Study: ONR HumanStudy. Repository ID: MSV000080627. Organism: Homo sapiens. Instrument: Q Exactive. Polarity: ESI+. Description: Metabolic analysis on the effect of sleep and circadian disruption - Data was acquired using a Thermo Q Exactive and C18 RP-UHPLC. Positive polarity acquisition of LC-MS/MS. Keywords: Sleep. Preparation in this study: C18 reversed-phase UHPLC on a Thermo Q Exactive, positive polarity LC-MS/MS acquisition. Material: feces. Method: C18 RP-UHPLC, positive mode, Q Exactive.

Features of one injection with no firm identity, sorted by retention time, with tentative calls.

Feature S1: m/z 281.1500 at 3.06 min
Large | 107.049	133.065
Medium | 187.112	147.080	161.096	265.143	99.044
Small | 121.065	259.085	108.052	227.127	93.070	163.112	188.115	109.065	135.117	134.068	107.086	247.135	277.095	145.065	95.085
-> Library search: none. Formula candidates: C14H21N2O4+ (85% of fragment height). By mass alone: 135.117 C10H15+, 93.070 C7H9+.

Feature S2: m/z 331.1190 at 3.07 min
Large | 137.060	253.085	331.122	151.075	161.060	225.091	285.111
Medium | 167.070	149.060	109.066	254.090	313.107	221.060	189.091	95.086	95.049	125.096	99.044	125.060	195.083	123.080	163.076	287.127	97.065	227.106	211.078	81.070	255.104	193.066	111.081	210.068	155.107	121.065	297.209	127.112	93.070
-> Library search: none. Formula: undetermined. Mass differences fit H2O to 313.107. By mass alone: 95.086 C7H11+, 93.070 C7H9+, 81.070 C6H9+.

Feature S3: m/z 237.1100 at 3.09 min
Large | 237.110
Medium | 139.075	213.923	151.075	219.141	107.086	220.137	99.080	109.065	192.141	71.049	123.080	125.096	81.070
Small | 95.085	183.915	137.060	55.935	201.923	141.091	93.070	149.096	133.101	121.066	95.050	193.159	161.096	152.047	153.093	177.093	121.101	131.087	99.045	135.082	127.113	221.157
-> C11H18NaO4+; most likely C11H18O4 as [M+Na]+. No structure assigned. Another ion of the same compound would help confirm this.

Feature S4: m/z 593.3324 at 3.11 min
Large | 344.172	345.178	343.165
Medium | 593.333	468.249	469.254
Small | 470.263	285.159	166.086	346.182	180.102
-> C33H45N4O6+; most likely C33H44N4O6 as [M+H]+. No structure assigned. Likely class: Tetrapyrroles and derivatives.
Ranked candidates for C33H44N4O6 [M+H]+: CCC1=C(C)C(=O)NC1CC1=NC(=Cc2[nH]c(CC3NC(=O)C(CC)C3C)c(C)c2CCC(=O)O)C(CCC(=O)O)=C1C (in silico), p=12% | CCC=C(C)C(Cc1[nH]c(C=C2N=C(CC3NC(=O)C(C)=C3CC)C(C)=C2CCC(=O)O)c(CCC(=O)O)c1C)NC=O, p=4% | none of these, p=84%

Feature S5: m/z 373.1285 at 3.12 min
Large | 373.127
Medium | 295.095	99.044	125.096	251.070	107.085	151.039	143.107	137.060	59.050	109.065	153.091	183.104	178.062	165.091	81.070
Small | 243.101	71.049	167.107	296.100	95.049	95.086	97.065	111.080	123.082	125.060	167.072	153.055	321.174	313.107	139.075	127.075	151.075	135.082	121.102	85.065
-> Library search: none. Formula candidates: C20H21O7+ (91% of fragment height). If C20H21O7+: peaks explained: 295.095 C18H15O4+, 251.070 C16H11O3+, 151.039 C8H7O3+, 143.107 C8H15O2+, 107.085 C8H11+, 99.044 C5H7O2+. Mass differences fit C2H4O2 to 313.107.

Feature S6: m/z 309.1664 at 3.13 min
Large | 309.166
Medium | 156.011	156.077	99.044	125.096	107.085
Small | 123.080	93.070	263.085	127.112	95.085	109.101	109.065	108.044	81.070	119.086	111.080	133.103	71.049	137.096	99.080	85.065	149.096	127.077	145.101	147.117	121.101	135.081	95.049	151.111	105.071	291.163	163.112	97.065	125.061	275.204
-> Best ion formula, uncertain: C15H26NaO5+. The call may need more than this one scan.

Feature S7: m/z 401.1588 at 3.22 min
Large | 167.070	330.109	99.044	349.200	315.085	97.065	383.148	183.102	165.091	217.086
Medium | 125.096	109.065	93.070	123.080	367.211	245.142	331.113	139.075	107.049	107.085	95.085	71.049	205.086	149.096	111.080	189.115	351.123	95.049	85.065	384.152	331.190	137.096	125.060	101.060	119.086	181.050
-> Fragments: 167.070 C9H11O3+, 99.044 C5H7O2+. Best ion formula, uncertain: C22H25O7+.

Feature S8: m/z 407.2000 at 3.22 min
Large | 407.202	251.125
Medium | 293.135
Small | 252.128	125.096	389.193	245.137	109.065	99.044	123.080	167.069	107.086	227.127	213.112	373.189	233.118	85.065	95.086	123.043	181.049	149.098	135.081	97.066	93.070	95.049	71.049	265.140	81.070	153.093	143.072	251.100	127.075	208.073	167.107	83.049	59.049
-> Assigned ions: 389.193 C20H30NaO6+, 293.135 C14H22NaO5+, 251.125 C12H20NaO4+, 167.069 C9H11O3+, 109.065 C7H9O+, 99.044 C5H7O2+. C20H32NaO7+; most likely C20H32O7 as [M+Na]+. No structure assigned.

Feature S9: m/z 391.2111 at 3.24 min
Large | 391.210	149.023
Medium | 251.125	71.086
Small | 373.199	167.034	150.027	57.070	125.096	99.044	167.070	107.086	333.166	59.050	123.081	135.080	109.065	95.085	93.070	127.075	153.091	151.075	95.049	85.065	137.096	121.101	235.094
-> Peaks explained: 373.199 C20H30NaO5+, 251.125 C12H20NaO4+, 167.034 C8H7O4+, 149.023 C8H5O3+, 71.086 C5H11+, 57.070 C4H9+. C20H32NaO6+; most likely C20H32O6 as [M+Na]+. No structure assigned.

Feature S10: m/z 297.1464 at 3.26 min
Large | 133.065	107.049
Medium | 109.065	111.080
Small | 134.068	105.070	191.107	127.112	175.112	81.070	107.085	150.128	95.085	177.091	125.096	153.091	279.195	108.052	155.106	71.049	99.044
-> Best ion formula, uncertain: C19H21O3+. A better scan would help confirm this.

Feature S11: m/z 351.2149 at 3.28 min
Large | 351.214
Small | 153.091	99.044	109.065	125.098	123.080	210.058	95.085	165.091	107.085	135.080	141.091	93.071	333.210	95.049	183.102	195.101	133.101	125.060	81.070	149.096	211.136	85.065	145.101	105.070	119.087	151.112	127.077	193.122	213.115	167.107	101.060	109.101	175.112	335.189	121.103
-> Assigned ions: 153.091 C9H13O2+, 109.065 C7H9O+, 99.044 C5H7O2+, 95.085 C7H11+. C20H31O5+; most likely C20H30O5 as [M+H]+. No structure assigned.

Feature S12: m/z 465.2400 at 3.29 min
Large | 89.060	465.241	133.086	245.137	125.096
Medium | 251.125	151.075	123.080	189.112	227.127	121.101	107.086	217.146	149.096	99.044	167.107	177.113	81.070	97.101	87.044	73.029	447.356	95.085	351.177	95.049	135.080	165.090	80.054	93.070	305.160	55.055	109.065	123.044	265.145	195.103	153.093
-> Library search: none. Formula: undetermined. By mass alone: 121.101 C9H13+, 107.086 C8H11+, 97.101 C7H13+, 95.085 C7H11+, 89.060 C4H9O2+, 87.044 C4H7O2+, 81.070 C6H9+, 73.029 C3H5O2+.

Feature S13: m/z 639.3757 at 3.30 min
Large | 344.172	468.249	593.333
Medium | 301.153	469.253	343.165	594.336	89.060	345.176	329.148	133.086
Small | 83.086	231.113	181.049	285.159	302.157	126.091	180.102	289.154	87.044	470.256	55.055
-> Best ion formula, uncertain: C35H51N4O7+. Likely class: Tetrapyrroles and derivatives.

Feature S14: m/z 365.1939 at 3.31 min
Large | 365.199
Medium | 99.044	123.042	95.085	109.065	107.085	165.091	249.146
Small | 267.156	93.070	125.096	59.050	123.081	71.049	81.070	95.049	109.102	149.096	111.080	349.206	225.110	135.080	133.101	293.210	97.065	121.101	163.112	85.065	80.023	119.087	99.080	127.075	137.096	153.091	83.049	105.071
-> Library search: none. Formula: undetermined. By mass alone: 133.101 C10H13+, 121.101 C9H13+, 109.102 C8H13+, 107.085 C8H11+, 95.085 C7H11+, 93.070 C7H9+, 81.070 C6H9+, 59.050 C3H7O+.

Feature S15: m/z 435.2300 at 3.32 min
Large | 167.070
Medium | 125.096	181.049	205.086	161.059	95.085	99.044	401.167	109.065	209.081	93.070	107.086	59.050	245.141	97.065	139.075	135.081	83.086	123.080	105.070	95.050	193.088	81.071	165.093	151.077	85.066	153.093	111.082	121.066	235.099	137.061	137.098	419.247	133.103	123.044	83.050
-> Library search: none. Formula candidates: C23H35N2O4S+ (95% of fragment height). By mass alone: 107.086 C8H11+, 105.070 C8H9+, 95.085 C7H11+, 95.050 C6H7O+, 93.070 C7H9+, 83.086 C6H11+, 81.071 C6H9+, 59.050 C3H7O+.

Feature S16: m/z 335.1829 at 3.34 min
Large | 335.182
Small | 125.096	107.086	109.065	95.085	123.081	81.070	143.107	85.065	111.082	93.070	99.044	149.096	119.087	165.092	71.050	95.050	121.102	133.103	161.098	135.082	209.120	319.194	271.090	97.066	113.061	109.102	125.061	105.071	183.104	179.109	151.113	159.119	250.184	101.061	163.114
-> C17H28NaO5+; most likely C17H28O5 as [M+Na]+. No structure assigned. A better scan would help confirm this.
